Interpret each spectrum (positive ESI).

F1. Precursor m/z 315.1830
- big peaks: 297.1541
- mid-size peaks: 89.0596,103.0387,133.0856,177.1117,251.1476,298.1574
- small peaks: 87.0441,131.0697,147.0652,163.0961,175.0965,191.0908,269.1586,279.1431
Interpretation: Likely magnesium adduct ion: MgC15H31O3S+. Elutes at 128 s.

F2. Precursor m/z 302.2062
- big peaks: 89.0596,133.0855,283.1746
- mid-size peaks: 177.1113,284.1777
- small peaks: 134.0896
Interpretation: Likely magnesium adduct ion: MgC16H31O2Na+. Elutes at 128 s.

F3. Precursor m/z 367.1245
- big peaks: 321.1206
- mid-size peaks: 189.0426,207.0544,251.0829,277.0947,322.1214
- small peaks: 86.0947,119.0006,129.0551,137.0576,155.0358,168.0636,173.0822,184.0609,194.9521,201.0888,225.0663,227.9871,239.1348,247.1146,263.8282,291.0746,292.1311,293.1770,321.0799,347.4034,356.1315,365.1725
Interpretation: C18H18F3N2O3+; most likely C18H17F3N2O3 as [M+H]+. No structure assigned. This scan alone may not settle the call. Elutes at 128 s.
Assigned peaks: 129.0551 C6H9O3+; 137.0576 C6H8F3+; 168.0636 C6H9F3NO+ (C12H9NO2 lost); 189.0426 C10H7NO3+•; 201.0888 C11H12F3+ (C7H6N2O3 lost); 251.0829 C12H12FN2O3+ (C6H6F2 lost); 277.0947 C15H12F3N2+ (C3H6O3 lost); 291.0746 C15H10F3N2O+ (C3H8O2 lost); 292.1311 C17H17F3N+ (CHNO3 lost); 321.1206 C17H16F3N2O+ (CH2O2 lost)
Possible structures for C18H17F3N2O3 [M+H]+ (probability): Ridogrel, O=C(O)CCCCON=C(c1cccnc1)c1cccc(C(F)(F)F)c1 0.25; not listed 0.75

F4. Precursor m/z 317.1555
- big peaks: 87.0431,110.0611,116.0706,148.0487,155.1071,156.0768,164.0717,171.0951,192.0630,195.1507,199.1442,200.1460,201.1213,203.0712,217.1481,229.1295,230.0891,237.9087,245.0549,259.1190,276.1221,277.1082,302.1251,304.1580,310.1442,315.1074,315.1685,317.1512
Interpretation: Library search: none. No formula scored well. By mass alone: 155.1071 C9H15O2+, 116.0706 C5H10NO2+, 87.0431 C4H7O2+. Elutes at 132 s.

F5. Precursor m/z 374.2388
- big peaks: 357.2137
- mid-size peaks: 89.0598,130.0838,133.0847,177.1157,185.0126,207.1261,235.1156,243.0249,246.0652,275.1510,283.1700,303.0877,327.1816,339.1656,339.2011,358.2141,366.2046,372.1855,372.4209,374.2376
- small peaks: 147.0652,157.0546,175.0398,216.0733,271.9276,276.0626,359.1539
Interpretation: The ion is C15H36NO9+. This scan alone may not settle the call. Elutes at 133 s.

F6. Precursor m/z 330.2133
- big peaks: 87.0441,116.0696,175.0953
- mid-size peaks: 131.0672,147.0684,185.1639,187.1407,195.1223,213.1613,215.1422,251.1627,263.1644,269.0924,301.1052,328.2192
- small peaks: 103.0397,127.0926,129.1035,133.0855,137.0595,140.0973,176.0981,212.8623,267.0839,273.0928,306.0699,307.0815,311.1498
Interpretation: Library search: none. No formula scored well. By mass alone: 116.0696 C5H10NO2+, 87.0441 C4H7O2+. Elutes at 133 s.

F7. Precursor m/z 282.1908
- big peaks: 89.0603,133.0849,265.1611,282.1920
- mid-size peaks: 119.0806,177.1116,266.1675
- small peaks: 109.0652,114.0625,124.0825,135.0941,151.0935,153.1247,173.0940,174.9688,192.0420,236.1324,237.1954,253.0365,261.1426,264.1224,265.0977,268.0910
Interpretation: The ion is C12H28NO6+. Elutes at 142 s.

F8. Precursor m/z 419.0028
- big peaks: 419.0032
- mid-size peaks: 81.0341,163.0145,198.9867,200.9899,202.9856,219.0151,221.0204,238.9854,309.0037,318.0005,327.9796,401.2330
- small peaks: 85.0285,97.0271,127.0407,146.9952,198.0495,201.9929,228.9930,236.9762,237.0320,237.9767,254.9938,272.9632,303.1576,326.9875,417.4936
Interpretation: Ion formula probably C12H19Cl3NaO8+. Another ion of the same compound would help confirm this. Elutes at 143 s.

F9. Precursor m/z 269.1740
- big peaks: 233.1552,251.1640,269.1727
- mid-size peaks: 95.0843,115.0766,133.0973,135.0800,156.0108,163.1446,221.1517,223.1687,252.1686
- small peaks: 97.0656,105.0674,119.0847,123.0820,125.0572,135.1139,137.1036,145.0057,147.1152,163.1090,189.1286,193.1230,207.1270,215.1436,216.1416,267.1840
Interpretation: The ion is C15H25O4+. Elutes at 145 s.

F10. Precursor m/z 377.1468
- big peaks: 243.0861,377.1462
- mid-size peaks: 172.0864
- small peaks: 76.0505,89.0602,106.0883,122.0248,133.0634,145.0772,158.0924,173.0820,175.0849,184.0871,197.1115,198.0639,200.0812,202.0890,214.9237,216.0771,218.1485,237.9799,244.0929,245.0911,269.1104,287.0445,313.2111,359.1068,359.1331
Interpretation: Tentatively Riboflavin, Cc1cc2nc3c(=O)[nH]c(=O)nc-3n(CC(O)C(O)C(O)CO)c2cc1C (C17H20N4O6, [M+H]+). Likely class: Pteridines and derivatives. Elutes at 147 s.
Assigned peaks: 89.0602 C4H9O2+; 158.0924 C6H12N3O2+; 172.0864 C10H10N3+; 173.0820 C9H9N4+; 184.0871 C11H10N3+ (C6H11NO6 lost); 200.0812 C11H10N3O+ (C6H11NO5 lost); 216.0771 C11H10N3O2+ (C6H11NO4 lost); 244.0929 C9H14N3O5+ (C8H7NO lost); 359.1331 C17H19N4O5+ (H2O lost); 377.1462 precursor
Possible structures for C17H20N4O6 [M+H]+ (probability): Riboflavin, Cc1cc2nc3c(=O)[nH]c(=O)nc-3n(CC(O)C(O)C(O)CO)c2cc1C 0.58; Cc1ccc2c(nc3c(=O)[nH]c(=O)nc-3n2CC(O)C(O)C(O)CO)c1C 0.07; not listed 0.35

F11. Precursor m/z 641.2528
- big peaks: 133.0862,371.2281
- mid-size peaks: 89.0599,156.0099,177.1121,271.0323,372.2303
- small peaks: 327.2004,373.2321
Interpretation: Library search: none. No formula scored well. By mass alone: 89.0599 C4H9O2+. Elutes at 148 s.

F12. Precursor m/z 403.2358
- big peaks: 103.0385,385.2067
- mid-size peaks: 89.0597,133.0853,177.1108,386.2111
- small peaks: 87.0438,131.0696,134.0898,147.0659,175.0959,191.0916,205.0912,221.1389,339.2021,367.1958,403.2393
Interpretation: Likely magnesium adduct ion: MgC14H36N4O6Na+. Elutes at 148 s.

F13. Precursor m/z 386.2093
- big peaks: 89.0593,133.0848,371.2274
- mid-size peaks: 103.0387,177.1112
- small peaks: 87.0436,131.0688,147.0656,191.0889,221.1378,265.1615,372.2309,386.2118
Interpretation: Likely magnesium adduct ion: MgC13H34N2O9+. This scan alone may not settle the call. Elutes at 150 s.

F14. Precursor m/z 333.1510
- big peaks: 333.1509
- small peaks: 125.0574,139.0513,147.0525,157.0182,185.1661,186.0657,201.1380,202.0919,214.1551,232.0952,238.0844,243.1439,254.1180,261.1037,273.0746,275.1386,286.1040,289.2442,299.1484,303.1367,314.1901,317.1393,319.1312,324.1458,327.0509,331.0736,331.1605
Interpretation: Ion formula probably C13H26NaO8+. Another ion of the same compound would help confirm this. Elutes at 151 s.

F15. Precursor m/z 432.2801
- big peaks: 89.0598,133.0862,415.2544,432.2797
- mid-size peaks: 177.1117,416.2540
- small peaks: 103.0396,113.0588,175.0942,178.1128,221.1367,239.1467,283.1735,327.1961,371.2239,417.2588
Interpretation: [M+NH4]+ of C18H38O10, probably Nonaethylene glycol, OCCOCCOCCOCCOCCOCCOCCOCCOCCO. Likely class: Organooxygen compounds. Elutes at 153 s.
Assigned peaks: 89.0598 C4H9O2+; 103.0396 C4H7O3+; 113.0588 C6H9O2+; 177.1117 C8H17O4+; 221.1367 C10H21O5+; 415.2544 C18H39O10+ (NH3 lost)
Possible structures for C18H38O10 [M+NH4]+ (probability): Nonaethylene glycol, OCCOCCOCCOCCOCCOCCOCCOCCOCCO 0.85; not listed 0.15

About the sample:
Organism: Homo sapiens
Mass spectrometer: maXis impact HD
This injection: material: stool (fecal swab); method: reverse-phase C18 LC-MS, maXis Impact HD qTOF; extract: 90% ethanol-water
Study: American Gut Phase 1 - Metabolomics
